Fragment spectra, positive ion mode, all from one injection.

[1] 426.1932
<143.0334, 6>;<165.0903, 24> C10H13O2+;<177.0906, 8> C11H13O2+;<191.7675, 5>;<205.1206, 5>;<208.0631, 21> C7H14NO4S+;
<220.1004, 6> C9H18NO3S+;<250.1097, 12> C10H20NO4S+ (loss of C11H12O2);<262.1107, 9> C11H20NO4S+ (loss of C10H12O2);<262.7651, 5>;<273.1486, 5> C17H21O3+ (loss of C4H11NO3S);<273.1837, 12> C18H25O2+ (loss of C3H7NO4S);
<274.1100, 8> C12H20NO4S+ (loss of C9H12O2);<283.1683, 21> C19H23O2+ (loss of C2H9NO4S);<301.1793, 100> C19H25O3+ (loss of C2H7NO3S);<307.6754, 4>;<341.3339, 4>;<341.3846, 21>;
<343.2028, 6>;<348.9373, 4>;<398.1612, 6> C19H28NO6S+ (loss of C2H4);<408.1830, 48> C21H30NO5S+ (loss of H2O)
-> Best ion formula, uncertain: C21H32NO6S+. (p = 0.55). It comes off at 7.8 min.

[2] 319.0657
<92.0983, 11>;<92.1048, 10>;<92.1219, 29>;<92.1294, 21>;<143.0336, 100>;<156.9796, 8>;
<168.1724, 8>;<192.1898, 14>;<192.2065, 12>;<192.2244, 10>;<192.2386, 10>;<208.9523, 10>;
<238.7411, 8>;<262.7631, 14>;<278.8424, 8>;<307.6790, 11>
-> Not annotated. It comes off at 2.2 min.

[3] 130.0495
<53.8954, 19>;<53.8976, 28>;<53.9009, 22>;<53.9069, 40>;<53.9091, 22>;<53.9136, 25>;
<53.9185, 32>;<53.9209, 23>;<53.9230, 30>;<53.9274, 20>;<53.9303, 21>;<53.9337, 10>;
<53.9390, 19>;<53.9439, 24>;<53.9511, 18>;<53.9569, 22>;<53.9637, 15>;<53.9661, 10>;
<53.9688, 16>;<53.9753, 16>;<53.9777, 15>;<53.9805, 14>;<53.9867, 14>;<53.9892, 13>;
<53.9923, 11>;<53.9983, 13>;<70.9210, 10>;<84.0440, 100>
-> Best ion formula, uncertain: C5H8NO3+. A better scan would help confirm this. Some main peaks are unassigned, so the spectrum may be mixed. It comes off at 8.7 min.

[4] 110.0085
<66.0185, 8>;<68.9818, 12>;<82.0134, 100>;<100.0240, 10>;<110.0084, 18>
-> Likely magnesium adduct ion: MgC3H4NO2+. (p = 0.71). It comes off at 0.8 min.

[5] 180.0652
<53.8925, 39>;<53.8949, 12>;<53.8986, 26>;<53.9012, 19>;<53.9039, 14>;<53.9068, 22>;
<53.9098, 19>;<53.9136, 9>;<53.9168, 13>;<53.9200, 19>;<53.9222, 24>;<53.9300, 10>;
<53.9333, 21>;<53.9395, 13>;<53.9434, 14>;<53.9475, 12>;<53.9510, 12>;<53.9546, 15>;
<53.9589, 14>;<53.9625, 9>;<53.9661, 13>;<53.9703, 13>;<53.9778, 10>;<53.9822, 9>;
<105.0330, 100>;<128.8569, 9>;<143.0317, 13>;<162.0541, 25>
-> Ion formula C9H10NO3+; adduct and structure open. A better scan would help confirm this. Some main peaks are unassigned, so the spectrum may be mixed. It comes off at 9.2 min.

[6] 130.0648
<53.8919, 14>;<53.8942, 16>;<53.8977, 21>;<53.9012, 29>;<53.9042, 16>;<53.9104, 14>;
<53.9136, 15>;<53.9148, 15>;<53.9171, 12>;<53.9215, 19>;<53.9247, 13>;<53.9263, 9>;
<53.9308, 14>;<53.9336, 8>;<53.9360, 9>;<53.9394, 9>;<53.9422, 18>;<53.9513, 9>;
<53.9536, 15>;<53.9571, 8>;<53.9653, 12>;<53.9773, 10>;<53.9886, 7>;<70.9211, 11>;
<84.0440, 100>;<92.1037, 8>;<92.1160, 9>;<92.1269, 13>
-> Best ion formula, uncertain: C9H8N+. May be an in-source fragment. Some main peaks are unassigned, so the spectrum may be mixed. It comes off at 6.4 min.

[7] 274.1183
<66.9863, 5>;<70.9210, 7>;<110.0709, 33> C5H8N3+ (loss of C9H8O3);<121.0280, 6> C7H5O2+ (loss of C7H11N3O);<128.8407, 9>;<128.8630, 6>;
<128.8838, 9>;<143.0287, 15>;<156.0763, 27> C6H10N3O2+ (loss of C8H6O);<156.9741, 6>;<228.1125, 100> C13H14N3O+ (loss of CH2O2);<256.1072, 60> C14H14N3O2+ (loss of H2O);
<256.1366, 8>;<262.7488, 11>
-> [M+H]+ of C14H15N3O3; a weak lead is O=C(Cc1ccccc1)NC(Cc1cnc[nH]1)C(=O)O or something close to it. Class: Carboxylic acids and derivatives. (p = 0.55). It comes off at 3.4 min.
Structure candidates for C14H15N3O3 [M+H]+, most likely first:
O=C(Cc1ccccc1)NC(Cc1cnc[nH]1)C(=O)O 15%
not listed 85%

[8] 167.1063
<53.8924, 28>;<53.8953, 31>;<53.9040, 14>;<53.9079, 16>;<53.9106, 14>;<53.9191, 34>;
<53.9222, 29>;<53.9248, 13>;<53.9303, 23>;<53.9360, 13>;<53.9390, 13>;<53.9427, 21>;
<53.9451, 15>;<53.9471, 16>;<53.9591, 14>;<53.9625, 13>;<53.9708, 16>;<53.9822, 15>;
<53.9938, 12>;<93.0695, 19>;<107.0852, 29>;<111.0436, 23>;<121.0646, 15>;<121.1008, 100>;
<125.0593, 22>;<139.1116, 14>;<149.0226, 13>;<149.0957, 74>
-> Likely formula C10H14O2 ([M+H]+, ion C10H15O2+). Some main peaks are unassigned, so the spectrum may be mixed. It comes off at 5.0 min.

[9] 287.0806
<128.8587, 6>;<128.8782, 4>;<128.9241, 4>;<128.9302, 4>;<143.0309, 7>;<168.1668, 5>;
<177.0669, 100> C7H14O3P+ (loss of C2H7O3P);<262.7644, 9>;<283.8801, 6>
-> Best ion formula, uncertain: C9H21O6P2+. A better scan would help confirm this. (p = 0.72). It comes off at 9.8 min.
Structure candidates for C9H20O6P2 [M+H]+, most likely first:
CCC1(COP(C)(=O)OC)COP(C)(=O)OC1 29%
not listed 71%

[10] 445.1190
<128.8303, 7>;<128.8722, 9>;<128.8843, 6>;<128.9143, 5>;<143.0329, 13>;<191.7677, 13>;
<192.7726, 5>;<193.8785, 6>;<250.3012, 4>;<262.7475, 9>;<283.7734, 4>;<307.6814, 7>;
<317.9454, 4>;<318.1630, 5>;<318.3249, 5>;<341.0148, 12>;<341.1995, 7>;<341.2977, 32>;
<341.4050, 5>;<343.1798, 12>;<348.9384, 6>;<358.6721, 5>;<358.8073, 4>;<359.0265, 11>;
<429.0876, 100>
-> Likely siloxane background ion. A better scan would help confirm this. (p = 0.93). It comes off at 3.0 min.

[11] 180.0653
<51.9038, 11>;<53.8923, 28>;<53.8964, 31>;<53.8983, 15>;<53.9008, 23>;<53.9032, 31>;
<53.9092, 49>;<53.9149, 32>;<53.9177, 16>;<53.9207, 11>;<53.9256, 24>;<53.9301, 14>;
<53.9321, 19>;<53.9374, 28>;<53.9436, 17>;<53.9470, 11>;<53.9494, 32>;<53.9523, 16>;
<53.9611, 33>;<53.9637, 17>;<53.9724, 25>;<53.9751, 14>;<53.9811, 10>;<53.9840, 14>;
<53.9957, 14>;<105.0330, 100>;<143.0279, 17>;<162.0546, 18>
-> Ion formula C9H10NO3+; adduct and structure open. A better scan would help confirm this. Some main peaks are unassigned, so the spectrum may be mixed. It comes off at 10.0 min.

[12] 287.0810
<67.0648, 4>;<92.1191, 5>;<92.1268, 9>;<118.8592, 5>;<128.8402, 5>;<128.8483, 5>;
<128.8529, 5>;<143.0454, 13>;<156.9915, 5>;<173.0791, 7>;<177.0670, 100> C7H14O3P+ (loss of C2H7O3P);<191.7825, 11>;
<192.2436, 14>;<224.9334, 4>;<262.7594, 10>
-> Likely formula C9H20O6P2 ([M+H]+, ion C9H21O6P2+). A better scan would help confirm this. (p = 0.71). It comes off at 11.6 min.
Structure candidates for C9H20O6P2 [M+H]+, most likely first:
CCC1(COP(C)(=O)OC)COP(C)(=O)OC1 31%
not listed 69%

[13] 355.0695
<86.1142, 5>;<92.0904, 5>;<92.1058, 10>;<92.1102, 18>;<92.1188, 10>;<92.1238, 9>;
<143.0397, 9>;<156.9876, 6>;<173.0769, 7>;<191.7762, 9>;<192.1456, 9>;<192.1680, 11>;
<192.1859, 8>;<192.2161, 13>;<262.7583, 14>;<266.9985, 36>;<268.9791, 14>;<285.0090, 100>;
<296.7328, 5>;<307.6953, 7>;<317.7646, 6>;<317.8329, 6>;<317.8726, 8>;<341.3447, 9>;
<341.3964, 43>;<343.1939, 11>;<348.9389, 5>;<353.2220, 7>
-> Likely siloxane background ion. A better scan would help confirm this. (p = 0.93). It comes off at 0.2 min.

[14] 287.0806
<92.1239, 9>;<92.1296, 5>;<143.0473, 5>;<177.0669, 100> C7H14O3P+ (loss of C2H7O3P);<191.7867, 5>;<192.1865, 5>;
<262.7650, 5>
-> Best ion formula, uncertain: C9H21O6P2+. A better scan would help confirm this. (p = 0.72). It comes off at 0.1 min.
Structure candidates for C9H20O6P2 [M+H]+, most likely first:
CCC1(COP(C)(=O)OC)COP(C)(=O)OC1 24%
not listed 76%

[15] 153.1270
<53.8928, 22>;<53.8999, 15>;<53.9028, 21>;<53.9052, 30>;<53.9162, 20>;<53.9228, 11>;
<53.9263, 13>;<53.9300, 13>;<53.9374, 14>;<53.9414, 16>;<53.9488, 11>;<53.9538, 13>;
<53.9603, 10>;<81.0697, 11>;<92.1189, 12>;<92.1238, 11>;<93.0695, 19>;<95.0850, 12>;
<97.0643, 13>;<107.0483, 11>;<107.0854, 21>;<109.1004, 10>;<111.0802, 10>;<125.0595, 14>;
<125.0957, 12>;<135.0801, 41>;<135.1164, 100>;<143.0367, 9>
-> Ion formula C10H17O+; adduct and structure open. Some main peaks are unassigned, so the spectrum may be mixed. It comes off at 6.5 min.

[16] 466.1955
<128.8397, 14>;<128.8490, 8>;<128.8747, 7>;<128.8989, 6>;<128.9441, 6>;<143.0282, 16>;
<144.9415, 6>;<163.0856, 8> C9H11N2O+;<239.1167, 12> C15H15N2O+;<262.7567, 11>;<267.1131, 7> C16H15N2O2+ (loss of C9H13NO4);<277.9818, 7>;
<285.1229, 57> C16H17N2O3+ (loss of C9H11NO3);<304.1169, 100> C16H18NO5+ (loss of C9H10N2O);<307.6696, 6>;<318.0462, 8>;<318.1842, 7> C22H24NO+ (loss of C3H4N2O5);<341.3966, 15>;
<343.1911, 13> C24H25NO+•;<348.9368, 7>;<393.1674, 12>;<394.2149, 13>;<404.1888, 7>;<406.1746, 26> C23H24N3O4+ (loss of C2H4O2);
<438.1999, 11> C24H28N3O5+ (loss of CO);<448.1852, 40> C25H26N3O5+ (loss of H2O);<449.1701, 15> C25H25N2O6+ (loss of NH3);<451.1711, 19> C24H25N3O6+•
-> Best ion formula, uncertain: C25H28N3O6+. (p = 0.72). It comes off at 8.3 min.
Structure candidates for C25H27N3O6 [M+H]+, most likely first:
Uroerythrin, C=CC1=C(C)C(=O)N=C1C=c1[nH]c(=Cc2[nH]c(O)c(C)c2CCC(=O)O)c(CCC(=O)O)c1C 37%
C=CC1=C(C)C(=Cc2[nH]c(C=C3NC(=O)C(C)=C3CCC(=O)O)c(CCC(=O)O)c2C)NC1=O 28%
not listed 35%

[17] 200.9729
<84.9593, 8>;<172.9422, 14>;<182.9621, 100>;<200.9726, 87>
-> Likely inorganic or metal-containing ion. (p = 0.80). It comes off at 0.8 min.

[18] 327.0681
<86.0988, 4>;<86.1229, 7>;<92.0074, 6>;<92.1293, 6>;<98.9842, 8>;<128.8242, 10>;
<128.8512, 5>;<128.8667, 9>;<128.9098, 6>;<143.0317, 14>;<151.0361, 100> C6H8NaO3+ (loss of C6H8O6);<151.1882, 5>;
<168.1622, 6>;<174.9913, 11>;<192.2453, 12>;<199.0215, 29> C6H8NaO6+ (loss of C6H8O3);<229.0887, 5>;<250.9996, 51>;
<252.2465, 5>;<262.7499, 13>;<269.7849, 5>;<278.8653, 5>;<279.2891, 7>;<283.2959, 7>;
<307.6743, 12>;<317.9283, 7>;<318.1272, 7>
-> Best ion formula, uncertain: C12H16NaO9+. (p = 0.64). It comes off at 3.1 min.

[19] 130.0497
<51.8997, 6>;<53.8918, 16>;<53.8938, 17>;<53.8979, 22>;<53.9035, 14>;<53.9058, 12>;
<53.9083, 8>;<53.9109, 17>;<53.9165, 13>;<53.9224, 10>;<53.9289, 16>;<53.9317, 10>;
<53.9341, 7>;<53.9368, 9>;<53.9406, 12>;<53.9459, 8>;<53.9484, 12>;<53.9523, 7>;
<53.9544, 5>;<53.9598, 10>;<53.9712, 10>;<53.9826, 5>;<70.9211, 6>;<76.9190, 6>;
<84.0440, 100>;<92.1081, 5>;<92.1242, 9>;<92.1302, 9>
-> Likely formula C5H7NO3 ([M+H]+, ion C5H8NO3+). Some main peaks are unassigned, so the spectrum may be mixed. It comes off at 2.8 min.

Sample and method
Species: Homo sapiens
MS platform: LTQ Orbitrap
Sample: treatment: bilberry (Vaccinium myrtillus) supplement; method: positive ionization, DDA, LTQ Orbitrap; material: urine; time: 0 min
Project: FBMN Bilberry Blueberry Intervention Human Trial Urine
Keywords: Metabolomics, Clinical trial, Human Urine, High Resolution LC-MS
